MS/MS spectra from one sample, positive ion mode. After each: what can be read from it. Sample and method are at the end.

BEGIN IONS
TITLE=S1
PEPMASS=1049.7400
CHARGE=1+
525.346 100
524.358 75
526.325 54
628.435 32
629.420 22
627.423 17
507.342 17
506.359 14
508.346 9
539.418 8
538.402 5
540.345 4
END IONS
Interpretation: Best ion formula, uncertain: C52H109N2O14P2+. What was isolated is the M+2 isotope of that ion. Retention 9.0 min.

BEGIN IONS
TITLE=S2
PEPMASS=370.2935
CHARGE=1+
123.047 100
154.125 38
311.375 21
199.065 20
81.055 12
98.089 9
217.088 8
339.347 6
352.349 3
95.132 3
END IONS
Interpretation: Best ion formula, uncertain: C21H40NO4+. This scan alone may not settle the call. Some main peaks are unassigned, so the spectrum may be mixed. Retention 9.1 min.

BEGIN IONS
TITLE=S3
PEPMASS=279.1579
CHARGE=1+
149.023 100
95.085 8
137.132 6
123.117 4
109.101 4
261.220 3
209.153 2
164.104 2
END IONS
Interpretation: [M+H]+ of C16H22O4; a weak lead is Dibutyl phthalate, CCCCOC(=O)c1ccccc1C(=O)OCCCC or something close to it. Likely class: Benzene and substituted derivatives. Estimated probability 0.51. Retention 9.1 min.
Candidates for C16H22O4 [M+H]+, with the chance of each: Dibutyl phthalate, CCCCOC(=O)c1ccccc1C(=O)OCCCC: 0.51; Diisobutyl phthalate, CC(C)COC(=O)c1ccccc1C(=O)OCC(C)C: 0.07; MEHP, CCCCC(CC)COC(=O)c1ccccc1C(=O)O: 0.05; not listed: 0.37
Peak assignments: m/z 95.085 C7H11+; m/z 137.132 C10H17+; m/z 149.023 C8H5O3+

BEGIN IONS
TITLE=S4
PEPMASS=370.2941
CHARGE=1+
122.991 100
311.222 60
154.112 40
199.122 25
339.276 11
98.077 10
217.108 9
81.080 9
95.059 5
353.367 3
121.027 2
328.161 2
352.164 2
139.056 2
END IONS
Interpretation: Best ion formula, uncertain: C21H40NO4+. Retention 9.2 min.

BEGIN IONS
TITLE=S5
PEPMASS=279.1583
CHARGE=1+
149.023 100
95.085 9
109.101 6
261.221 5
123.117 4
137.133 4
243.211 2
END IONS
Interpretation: [M+H]+ of C16H22O4; a weak lead is Dibutyl phthalate, CCCCOC(=O)c1ccccc1C(=O)OCCCC or something close to it. Likely class: Benzene and substituted derivatives. Estimated probability 0.51. Retention 9.2 min.
Candidates for C16H22O4 [M+H]+, with the chance of each: Dibutyl phthalate, CCCCOC(=O)c1ccccc1C(=O)OCCCC: 0.51; Diisobutyl phthalate, CC(C)COC(=O)c1ccccc1C(=O)OCC(C)C: 0.07; MEHP, CCCCC(CC)COC(=O)c1ccccc1C(=O)O: 0.05; not listed: 0.37
Peak assignments: m/z 95.085 C7H11+; m/z 109.101 C8H13+; m/z 123.117 C9H15+; m/z 137.133 C10H17+; m/z 149.023 C8H5O3+

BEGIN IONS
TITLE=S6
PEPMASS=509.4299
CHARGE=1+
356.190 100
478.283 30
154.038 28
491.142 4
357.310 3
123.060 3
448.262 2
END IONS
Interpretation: Best ion formula, uncertain: C30H57N2O4+. This scan alone may not settle the call. Retention 9.3 min.

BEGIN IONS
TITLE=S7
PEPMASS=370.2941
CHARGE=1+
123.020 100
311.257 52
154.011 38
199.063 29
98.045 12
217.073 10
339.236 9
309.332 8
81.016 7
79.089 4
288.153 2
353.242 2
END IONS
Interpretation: Best ion formula, uncertain: C21H40NO4+. Retention 9.3 min.

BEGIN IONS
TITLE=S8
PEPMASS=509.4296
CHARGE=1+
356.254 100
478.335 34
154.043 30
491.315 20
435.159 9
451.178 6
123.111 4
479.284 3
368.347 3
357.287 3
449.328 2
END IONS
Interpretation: Best ion formula, uncertain: C30H57N2O4+. This scan alone may not settle the call. Some main peaks are unassigned, so the spectrum may be mixed. Retention 9.4 min.

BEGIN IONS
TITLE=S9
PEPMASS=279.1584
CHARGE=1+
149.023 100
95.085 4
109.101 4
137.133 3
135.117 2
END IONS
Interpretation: [M+H]+ of C16H22O4; a weak lead is Dibutyl phthalate, CCCCOC(=O)c1ccccc1C(=O)OCCCC or something close to it. Estimated probability 0.52. Retention 9.5 min.
Candidates for C16H22O4 [M+H]+, with the chance of each: Dibutyl phthalate, CCCCOC(=O)c1ccccc1C(=O)OCCCC: 0.52; Diisobutyl phthalate, CC(C)COC(=O)c1ccccc1C(=O)OCC(C)C: 0.07; MEHP, CCCCC(CC)COC(=O)c1ccccc1C(=O)O: 0.05; not listed: 0.36
Peak assignments: m/z 95.085 C7H11+; m/z 149.023 C8H5O3+

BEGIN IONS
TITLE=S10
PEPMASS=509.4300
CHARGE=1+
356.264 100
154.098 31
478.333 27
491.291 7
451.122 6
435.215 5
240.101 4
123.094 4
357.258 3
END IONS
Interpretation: Best ion formula, uncertain: C30H57N2O4+. This scan alone may not settle the call. Estimated probability 0.61. Retention 9.6 min.
Candidates for C30H56N2O4 [M+H]+, with the chance of each: Bis(1,2,2,6,6-pentamethyl-4-piperidyl) sebacate, CN1C(C)(C)CC(OC(=O)CCCCCCCCC(=O)OC2CC(C)(C)N(C)C(C)(C)C2)CC1(C)C: 0.27; bis(1,2,2,5,5-pentamethylpiperidin-4-yl) decanedioate, CN1CC(C)(C)C(OC(=O)CCCCCCCCC(=O)OC2CC(C)(C)N(C)CC2(C)C)CC1(C)C: 0.04; CN1C(OC(=O)C(CCCCCCCC(=O)O)C2CCC(C)(C)C(C)(C)N2C)CCC(C)(C)C1(C)C: 0.03; CN1CCC(OC(=O)C(CCCCCCCC(=O)O)C2CCN(C)C(C)(C)C2(C)C)C(C)(C)C1(C)C: 0.03; not listed: 0.63

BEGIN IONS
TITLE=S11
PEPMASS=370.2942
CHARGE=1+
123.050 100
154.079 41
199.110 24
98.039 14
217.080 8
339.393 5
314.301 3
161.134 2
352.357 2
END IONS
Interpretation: Best ion formula, uncertain: C21H40NO4+. This scan alone may not settle the call. Some main peaks are unassigned, so the spectrum may be mixed. Retention 9.6 min.

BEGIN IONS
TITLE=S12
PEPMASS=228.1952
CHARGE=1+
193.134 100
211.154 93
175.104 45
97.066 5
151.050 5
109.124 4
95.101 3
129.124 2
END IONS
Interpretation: Best ion formula, uncertain: C13H26NO2+. This scan alone may not settle the call. Some main peaks are unassigned, so the spectrum may be mixed. Retention 9.6 min.

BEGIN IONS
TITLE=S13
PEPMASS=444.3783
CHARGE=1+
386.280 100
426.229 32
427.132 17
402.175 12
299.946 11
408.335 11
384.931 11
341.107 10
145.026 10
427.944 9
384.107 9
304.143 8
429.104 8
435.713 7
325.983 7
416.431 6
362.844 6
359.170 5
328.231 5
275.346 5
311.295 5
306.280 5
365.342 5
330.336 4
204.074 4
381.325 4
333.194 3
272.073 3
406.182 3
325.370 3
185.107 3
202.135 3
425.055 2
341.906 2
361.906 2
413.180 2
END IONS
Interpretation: Best ion formula, uncertain: C24H50N3O4+. This scan alone may not settle the call. Some main peaks are unassigned, so the spectrum may be mixed. Retention 9.7 min.

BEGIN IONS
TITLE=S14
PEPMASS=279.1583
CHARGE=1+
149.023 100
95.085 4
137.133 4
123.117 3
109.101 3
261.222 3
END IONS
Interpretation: [M+H]+ of C16H22O4; a weak lead is Dibutyl phthalate, CCCCOC(=O)c1ccccc1C(=O)OCCCC or something close to it. Likely class: Benzene and substituted derivatives. Estimated probability 0.51. Retention 9.7 min.
Candidates for C16H22O4 [M+H]+, with the chance of each: Dibutyl phthalate, CCCCOC(=O)c1ccccc1C(=O)OCCCC: 0.51; Diisobutyl phthalate, CC(C)COC(=O)c1ccccc1C(=O)OCC(C)C: 0.07; MEHP, CCCCC(CC)COC(=O)c1ccccc1C(=O)O: 0.05; not listed: 0.37
Peak assignments: m/z 95.085 C7H11+; m/z 137.133 C10H17+; m/z 149.023 C8H5O3+

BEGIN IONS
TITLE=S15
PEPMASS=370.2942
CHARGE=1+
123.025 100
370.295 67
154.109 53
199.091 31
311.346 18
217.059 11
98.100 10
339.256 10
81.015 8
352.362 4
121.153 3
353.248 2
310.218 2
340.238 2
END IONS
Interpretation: Best ion formula, uncertain: C21H40NO4+. This scan alone may not settle the call. Some main peaks are unassigned, so the spectrum may be mixed. Retention 9.8 min.

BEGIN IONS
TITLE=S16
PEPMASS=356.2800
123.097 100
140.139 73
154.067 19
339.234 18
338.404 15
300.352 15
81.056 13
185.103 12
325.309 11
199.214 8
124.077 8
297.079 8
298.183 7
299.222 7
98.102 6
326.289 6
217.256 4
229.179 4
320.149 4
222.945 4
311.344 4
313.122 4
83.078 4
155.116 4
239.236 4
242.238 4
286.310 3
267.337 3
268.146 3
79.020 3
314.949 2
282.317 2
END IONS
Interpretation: Best ion formula, uncertain: C20H38NO4+. This scan alone may not settle the call. Some main peaks are unassigned, so the spectrum may be mixed. Retention 9.9 min.

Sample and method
Instrument: LTQ Velos ETD
Preparation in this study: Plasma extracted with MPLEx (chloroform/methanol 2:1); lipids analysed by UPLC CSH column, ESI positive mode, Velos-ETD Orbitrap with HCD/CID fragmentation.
Method: LC-MS/MS lipidomics, positive mode
Run type: pooled QC
Title: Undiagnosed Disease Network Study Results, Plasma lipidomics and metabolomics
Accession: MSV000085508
